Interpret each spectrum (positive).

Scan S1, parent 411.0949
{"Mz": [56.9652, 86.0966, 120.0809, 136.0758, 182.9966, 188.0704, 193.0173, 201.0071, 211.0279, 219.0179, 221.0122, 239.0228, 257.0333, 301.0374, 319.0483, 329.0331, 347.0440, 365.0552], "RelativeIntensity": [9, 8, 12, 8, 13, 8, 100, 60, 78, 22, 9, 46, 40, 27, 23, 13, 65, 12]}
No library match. No formula scored well. Fragments with one fitting formula: 136.0758 C8H10NO+, 120.0809 C8H10N+, 86.0966 C5H12N+. It comes off at 0.8 min.

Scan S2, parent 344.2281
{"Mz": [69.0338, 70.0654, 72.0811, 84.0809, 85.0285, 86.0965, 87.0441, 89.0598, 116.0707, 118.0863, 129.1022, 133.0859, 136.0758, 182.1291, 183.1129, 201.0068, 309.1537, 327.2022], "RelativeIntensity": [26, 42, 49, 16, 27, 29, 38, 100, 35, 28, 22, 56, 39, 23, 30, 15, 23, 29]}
Best ion formula, uncertain: C14H34NO8+. A better scan would help confirm this. (p = 0.86). It comes off at 0.7 min.
Peak assignments: 327.2022 C14H31O8+ (loss of NH3) | 89.0598 C4H9O2+ | 87.0441 C4H7O2+ | 85.0285 C4H5O2+ | 69.0338 C4H5O+

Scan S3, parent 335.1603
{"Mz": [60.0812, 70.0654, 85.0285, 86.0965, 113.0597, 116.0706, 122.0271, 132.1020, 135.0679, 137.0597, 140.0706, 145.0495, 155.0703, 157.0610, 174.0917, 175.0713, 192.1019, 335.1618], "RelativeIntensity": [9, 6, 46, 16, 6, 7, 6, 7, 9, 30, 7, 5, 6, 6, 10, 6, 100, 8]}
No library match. Ranked ion formulas (unconfirmed): C17H23N2O5+ 0.65. Under C17H23N2O5+: assigned ions: 192.1019 C11H14NO2+, 175.0713 C6H11N2O4+, 174.0917 C11H12NO+, 157.0610 C6H9N2O3+, 155.0703 C8H11O3+, 145.0495 C6H9O4+, 140.0706 C7H10NO2+, 137.0597 C8H9O2+, 132.1020 C6H14NO2+, 116.0706 C5H10NO2+, 113.0597 C6H9O2+, 86.0965 C5H12N+, 85.0285 C4H5O2+, 70.0654 C4H8N+, 60.0812 C3H10N+. It comes off at 0.7 min.

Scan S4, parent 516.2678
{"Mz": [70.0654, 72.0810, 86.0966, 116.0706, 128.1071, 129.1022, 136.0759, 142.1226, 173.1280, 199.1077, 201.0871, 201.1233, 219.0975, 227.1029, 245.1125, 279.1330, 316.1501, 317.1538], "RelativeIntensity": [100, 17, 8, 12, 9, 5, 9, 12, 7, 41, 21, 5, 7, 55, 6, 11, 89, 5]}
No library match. No formula scored well. Fragments with one fitting formula: 142.1226 C8H16NO+, 136.0759 C8H10NO+, 129.1022 C6H13N2O+, 128.1071 C7H14NO+, 116.0706 C5H10NO2+, 86.0966 C5H12N+, 72.0810 C4H10N+, 70.0654 C4H8N+. Possible markers: 70.0654 (proline immonium). It comes off at 0.6 min.

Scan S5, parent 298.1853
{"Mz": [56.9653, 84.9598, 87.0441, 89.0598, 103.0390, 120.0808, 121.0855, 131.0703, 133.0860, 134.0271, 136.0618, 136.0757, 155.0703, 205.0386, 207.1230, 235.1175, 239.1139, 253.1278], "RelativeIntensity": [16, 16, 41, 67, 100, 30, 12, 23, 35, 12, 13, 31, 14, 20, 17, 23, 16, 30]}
Best ion formula, uncertain: C12H28NO7+. (p = 0.81). It comes off at 0.7 min.
Peak assignments: 253.1278 C10H21O7+ (loss of C2H7N) | 235.1175 C10H19O6+ (loss of C2H9NO) | 207.1230 C9H19O5+ (loss of C3H9NO2) | 155.0703 C8H11O3+ | 131.0703 C6H11O3+ | 103.0390 C4H7O3+ | 89.0598 C4H9O2+ | 87.0441 C4H7O2+

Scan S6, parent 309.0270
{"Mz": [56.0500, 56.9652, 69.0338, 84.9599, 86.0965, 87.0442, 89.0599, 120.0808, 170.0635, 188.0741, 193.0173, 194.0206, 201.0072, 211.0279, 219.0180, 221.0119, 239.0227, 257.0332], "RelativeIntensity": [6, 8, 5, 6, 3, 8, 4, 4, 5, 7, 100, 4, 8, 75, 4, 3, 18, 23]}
Reads as metal adduct ion. (p = 0.52). It comes off at 0.8 min.

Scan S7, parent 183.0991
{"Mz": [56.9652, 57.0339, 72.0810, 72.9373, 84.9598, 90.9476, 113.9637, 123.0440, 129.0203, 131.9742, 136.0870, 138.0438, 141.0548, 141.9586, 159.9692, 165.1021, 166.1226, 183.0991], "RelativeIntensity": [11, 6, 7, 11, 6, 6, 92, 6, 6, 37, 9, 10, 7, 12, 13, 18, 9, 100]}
Reads as inorganic or metal-containing ion. A better scan would help confirm this. (p = 0.78). It comes off at 0.7 min.

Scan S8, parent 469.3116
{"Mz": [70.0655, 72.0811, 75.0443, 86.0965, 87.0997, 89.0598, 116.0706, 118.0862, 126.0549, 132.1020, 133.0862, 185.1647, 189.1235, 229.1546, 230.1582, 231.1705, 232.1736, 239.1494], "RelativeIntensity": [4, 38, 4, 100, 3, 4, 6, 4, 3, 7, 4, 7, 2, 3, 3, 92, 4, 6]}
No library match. Ranked ion formulas (unconfirmed): C21H45N2O9+ 0.14. Fragments with one fitting formula: 132.1020 C6H14NO2+, 116.0706 C5H10NO2+, 86.0965 C5H12N+, 72.0811 C4H10N+. Possible markers: 86.0965 (leucine or isoleucine immonium). It comes off at 0.6 min.

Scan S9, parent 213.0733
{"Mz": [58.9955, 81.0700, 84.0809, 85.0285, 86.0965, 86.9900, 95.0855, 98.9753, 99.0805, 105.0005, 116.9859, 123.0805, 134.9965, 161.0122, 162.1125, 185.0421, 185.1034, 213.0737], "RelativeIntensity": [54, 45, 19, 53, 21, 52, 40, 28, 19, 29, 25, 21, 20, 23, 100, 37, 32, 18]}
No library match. No formula scored well. Precursor loses C2H4 to 185.0421. Fragments with one fitting formula: 99.0805 C6H11O+, 85.0285 C4H5O2+, 81.0700 C6H9+. It comes off at 0.6 min.

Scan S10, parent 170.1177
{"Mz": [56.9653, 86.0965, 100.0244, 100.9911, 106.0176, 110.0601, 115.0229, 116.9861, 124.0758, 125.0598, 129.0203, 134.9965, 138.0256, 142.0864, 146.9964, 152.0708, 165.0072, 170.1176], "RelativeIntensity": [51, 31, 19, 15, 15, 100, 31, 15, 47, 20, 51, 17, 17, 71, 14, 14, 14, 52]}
Likely formula C9H15NO2 ([M+H]+, ion C9H16NO2+). It comes off at 0.7 min.

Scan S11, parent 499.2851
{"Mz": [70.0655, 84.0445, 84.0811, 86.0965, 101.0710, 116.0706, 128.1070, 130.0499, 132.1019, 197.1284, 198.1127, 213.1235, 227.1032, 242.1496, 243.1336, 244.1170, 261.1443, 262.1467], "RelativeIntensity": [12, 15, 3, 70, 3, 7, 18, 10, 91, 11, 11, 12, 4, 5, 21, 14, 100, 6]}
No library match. Ranked ion formulas (unconfirmed): C21H43N2O11+ 0.19. Fragments with one fitting formula: 132.1019 C6H14NO2+, 130.0499 C5H8NO3+, 128.1070 C7H14NO+, 116.0706 C5H10NO2+, 86.0965 C5H12N+, 84.0445 C4H6NO+, 70.0655 C4H8N+. Possible markers: 86.0965 (leucine or isoleucine immonium), 84.0445 (glutamate or glutamine fragment). It comes off at 0.6 min.

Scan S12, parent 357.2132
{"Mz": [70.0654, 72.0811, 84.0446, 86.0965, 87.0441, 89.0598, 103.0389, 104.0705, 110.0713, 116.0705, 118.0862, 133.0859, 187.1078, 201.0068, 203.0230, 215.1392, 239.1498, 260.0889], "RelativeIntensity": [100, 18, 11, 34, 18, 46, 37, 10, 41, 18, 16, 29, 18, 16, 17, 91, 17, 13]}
Best ion formula, uncertain: C16H29N4O5+. (p = 0.83). It comes off at 0.7 min.
Peak assignments: 239.1498 C11H19N4O2+ | 215.1392 C10H19N2O3+ | 187.1078 C8H15N2O3+ | 118.0862 C5H12NO2+ | 116.0705 C5H10NO2+ | 110.0713 C5H8N3+ | 104.0705 C4H10NO2+ | 103.0389 C4H7O3+ | 89.0598 C4H9O2+ | 87.0441 C4H7O2+ | 86.0965 C5H12N+ | 84.0446 C4H6NO+ | 72.0811 C4H10N+ | 70.0654 C4H8N+
Candidates for C16H28N4O5 [M+H]+, with the chance of each: CC(N)C(=O)NC(C)C(=O)N1CCCC1C(=O)NC(C(=O)O)C(C)C 14% | Leu-Gln-Pro, CC(C)CC(N)C(=O)NC(CCC(N)=O)C(=O)N1CCCC1C(=O)O 6% | something else 80%

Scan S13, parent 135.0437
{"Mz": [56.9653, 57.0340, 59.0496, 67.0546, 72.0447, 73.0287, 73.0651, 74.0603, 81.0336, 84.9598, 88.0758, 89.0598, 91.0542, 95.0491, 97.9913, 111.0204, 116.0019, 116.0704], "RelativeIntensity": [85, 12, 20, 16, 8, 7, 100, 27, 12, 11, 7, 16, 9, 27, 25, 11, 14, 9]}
Best ion formula, uncertain: C8H7O2+. A better scan would help confirm this. Some main peaks are unassigned, so the spectrum may be mixed. It comes off at 0.8 min.

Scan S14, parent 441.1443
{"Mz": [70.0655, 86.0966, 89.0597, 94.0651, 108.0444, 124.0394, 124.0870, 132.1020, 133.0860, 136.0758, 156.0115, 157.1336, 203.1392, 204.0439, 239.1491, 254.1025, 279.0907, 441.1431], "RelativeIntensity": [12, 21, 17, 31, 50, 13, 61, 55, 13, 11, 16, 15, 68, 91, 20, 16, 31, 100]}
Likely Cc1cc(C)nc(NS(=O)(=O)c2ccc(NC3OC(CO)C(O)C(O)C3O)cc2)n1 (C18H24N4O7S, [M+H]+). Likely class: Benzene and substituted derivatives. (p = 0.75). It comes off at 0.7 min.
Peak assignments: 441.1431 C18H25N4O7S+ precursor | 279.0907 C12H15N4O2S+ | 254.1025 C12H16NO5+ | 203.1392 C9H19N2O3+ | 157.1336 C8H17N2O+ | 156.0115 C6H6NO2S+ | 136.0758 C8H10NO+ | 132.1020 C6H14NO2+ | 124.0870 C6H10N3+ | 124.0394 C6H6NO2+ | 108.0444 C6H6NO+ | 94.0651 C6H8N+ | 89.0597 C4H9O2+ | 86.0966 C5H12N+ | 70.0655 C4H8N+
Candidates for C18H24N4O7S [M+H]+, with the chance of each: Cc1cc(C)nc(NS(=O)(=O)c2ccc(NC3OC(CO)C(O)C(O)C3O)cc2)n1 75% | something else 25%

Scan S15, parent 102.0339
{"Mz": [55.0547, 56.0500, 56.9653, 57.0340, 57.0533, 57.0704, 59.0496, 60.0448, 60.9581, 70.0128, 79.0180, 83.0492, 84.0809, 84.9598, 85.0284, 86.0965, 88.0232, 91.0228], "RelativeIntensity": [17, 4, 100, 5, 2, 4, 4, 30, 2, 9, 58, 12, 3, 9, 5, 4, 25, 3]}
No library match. No formula scored well. It comes off at 0.6 min.

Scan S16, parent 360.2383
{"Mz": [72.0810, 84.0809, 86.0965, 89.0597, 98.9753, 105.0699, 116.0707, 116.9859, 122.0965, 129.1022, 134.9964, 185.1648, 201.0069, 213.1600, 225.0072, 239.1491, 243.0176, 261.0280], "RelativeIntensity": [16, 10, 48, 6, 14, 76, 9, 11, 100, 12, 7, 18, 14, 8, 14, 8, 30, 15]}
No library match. Ranked ion formulas (unconfirmed): C18H34NO6+ 0.24. Fragments with one fitting formula: 129.1022 C6H13N2O+, 122.0965 C8H12N+, 116.0707 C5H10NO2+, 105.0699 C8H9+, 89.0597 C4H9O2+, 86.0965 C5H12N+, 84.0809 C5H10N+, 72.0810 C4H10N+. Possible markers: 86.0965 (leucine or isoleucine immonium). It comes off at 0.7 min.

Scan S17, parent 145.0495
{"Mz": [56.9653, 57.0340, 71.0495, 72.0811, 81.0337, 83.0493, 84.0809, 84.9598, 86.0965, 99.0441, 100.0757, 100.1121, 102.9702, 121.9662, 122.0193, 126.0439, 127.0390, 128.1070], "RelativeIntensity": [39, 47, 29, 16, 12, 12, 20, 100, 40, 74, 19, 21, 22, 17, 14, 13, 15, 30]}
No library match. No formula scored well. Precursor loses H2O to 127.0390, CH2O2 to 99.0441, CH2O2 + H2O to 81.0337, C2H2O3 to 71.0495. Fragments with one fitting formula: 127.0390 C6H7O3+, 99.0441 C5H7O2+, 83.0493 C5H7O+, 81.0337 C5H5O+, 71.0495 C4H7O+, 57.0340 C3H5O+. It comes off at 0.7 min.

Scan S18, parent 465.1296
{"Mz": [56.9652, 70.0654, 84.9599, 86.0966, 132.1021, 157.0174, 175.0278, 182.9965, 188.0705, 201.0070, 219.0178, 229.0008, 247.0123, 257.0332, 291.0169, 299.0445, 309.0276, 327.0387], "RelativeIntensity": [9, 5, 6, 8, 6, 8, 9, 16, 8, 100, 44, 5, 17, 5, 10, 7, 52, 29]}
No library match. Ranked ion formulas (unconfirmed): C19H26N2NaO8S+ 0.20. Fragments with one fitting formula: 132.1021 C6H14NO2+, 86.0966 C5H12N+, 70.0654 C4H8N+. It comes off at 0.7 min.

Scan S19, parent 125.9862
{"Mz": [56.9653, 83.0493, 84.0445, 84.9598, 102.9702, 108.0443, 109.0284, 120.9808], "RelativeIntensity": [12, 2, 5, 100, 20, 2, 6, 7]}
Reads as calcium adduct ion (CaC3H4NO2+). (p = 0.65). It comes off at 0.8 min.

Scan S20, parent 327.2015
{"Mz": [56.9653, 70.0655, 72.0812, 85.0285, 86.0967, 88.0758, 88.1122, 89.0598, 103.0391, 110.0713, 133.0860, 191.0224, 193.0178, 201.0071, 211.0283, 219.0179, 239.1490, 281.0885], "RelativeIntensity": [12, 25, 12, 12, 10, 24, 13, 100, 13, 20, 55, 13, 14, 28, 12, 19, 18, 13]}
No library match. No formula scored well. Fragments with one fitting formula: 110.0713 C5H8N3+, 103.0391 C4H7O3+, 89.0598 C4H9O2+, 88.1122 C5H14N+, 88.0758 C4H10NO+, 86.0967 C5H12N+, 85.0285 C4H5O2+, 72.0812 C4H10N+, 70.0655 C4H8N+. Possible markers: 110.0713 (histidine immonium), 89.0598 (polyethylene glycol unit), 70.0655 (proline immonium). It comes off at 0.7 min.

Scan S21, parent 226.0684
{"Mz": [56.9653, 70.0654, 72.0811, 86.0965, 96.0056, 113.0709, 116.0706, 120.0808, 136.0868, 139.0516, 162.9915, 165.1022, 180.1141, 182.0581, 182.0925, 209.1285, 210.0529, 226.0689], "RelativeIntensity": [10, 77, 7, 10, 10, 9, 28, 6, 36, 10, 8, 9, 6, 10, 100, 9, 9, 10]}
Best ion formula, uncertain: C8H13NNaO5+. Another ion of the same compound would help confirm this. (p = 0.79). It comes off at 0.7 min.
Peak assignments: 226.0689 C8H13NNaO5+ precursor | 116.0706 C5H10NO2+ | 96.0056 C2H3NNaO2+ | 86.0965 C5H12N+ | 72.0811 C4H10N+ | 70.0654 C4H8N+

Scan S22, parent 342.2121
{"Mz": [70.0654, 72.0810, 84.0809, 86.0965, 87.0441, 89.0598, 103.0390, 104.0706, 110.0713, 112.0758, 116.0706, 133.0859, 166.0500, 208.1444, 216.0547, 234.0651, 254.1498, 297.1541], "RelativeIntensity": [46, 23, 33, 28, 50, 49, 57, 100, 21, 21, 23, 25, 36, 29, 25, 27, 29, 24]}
Best ion formula, uncertain: C14H32NO8+. A better scan would help confirm this. (p = 0.75). It comes off at 0.7 min.
Peak assignments: 297.1541 C12H25O8+ (loss of C2H7N) | 166.0500 C8H8NO3+ | 103.0390 C4H7O3+ | 89.0598 C4H9O2+ | 87.0441 C4H7O2+

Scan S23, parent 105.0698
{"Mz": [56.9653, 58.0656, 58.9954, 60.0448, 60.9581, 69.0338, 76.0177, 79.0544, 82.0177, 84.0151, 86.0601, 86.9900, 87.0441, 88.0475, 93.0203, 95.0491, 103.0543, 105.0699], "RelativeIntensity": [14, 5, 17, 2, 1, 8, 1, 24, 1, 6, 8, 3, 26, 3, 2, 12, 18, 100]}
Composition C8H9+; not identified further. A better scan would help confirm this. It comes off at 0.7 min.

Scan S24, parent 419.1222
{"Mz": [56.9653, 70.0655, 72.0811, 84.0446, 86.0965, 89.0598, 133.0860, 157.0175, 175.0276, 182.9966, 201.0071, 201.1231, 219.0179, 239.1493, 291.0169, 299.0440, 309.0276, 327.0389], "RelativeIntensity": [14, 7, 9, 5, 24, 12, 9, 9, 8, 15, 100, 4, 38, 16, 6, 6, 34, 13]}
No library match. No formula scored well. Fragments with one fitting formula: 89.0598 C4H9O2+, 86.0965 C5H12N+, 72.0811 C4H10N+, 70.0655 C4H8N+. Possible markers: 86.0965 (leucine or isoleucine immonium). It comes off at 0.7 min.

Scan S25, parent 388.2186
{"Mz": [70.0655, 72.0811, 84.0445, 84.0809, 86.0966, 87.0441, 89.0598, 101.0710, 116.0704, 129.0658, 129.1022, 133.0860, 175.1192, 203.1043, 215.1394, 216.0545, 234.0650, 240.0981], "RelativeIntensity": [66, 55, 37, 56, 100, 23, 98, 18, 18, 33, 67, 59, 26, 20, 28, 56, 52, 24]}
Best ion formula, uncertain: C16H30N5O6+. (p = 0.63). It comes off at 0.7 min.
Peak assignments: 240.0981 C10H14N3O4+ | 215.1394 C10H19N2O3+ | 175.1192 C6H15N4O2+ | 129.1022 C6H13N2O+ | 129.0658 C5H9N2O2+ | 116.0704 C5H10NO2+ | 101.0710 C4H9N2O+ | 89.0598 C4H9O2+ | 87.0441 C4H7O2+ | 86.0966 C5H12N+ | 84.0809 C5H10N+ | 84.0445 C4H6NO+ | 72.0811 C4H10N+ | 70.0655 C4H8N+

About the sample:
Source: Homo sapiens
Acquired on: Q Exactive
Study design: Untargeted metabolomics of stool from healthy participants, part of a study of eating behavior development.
This injection: material: stool; clinical group: healthy; extract: ethanol-water (9:1); method: C18 RP-UHPLC, Q Exactive, positive mode
Dataset: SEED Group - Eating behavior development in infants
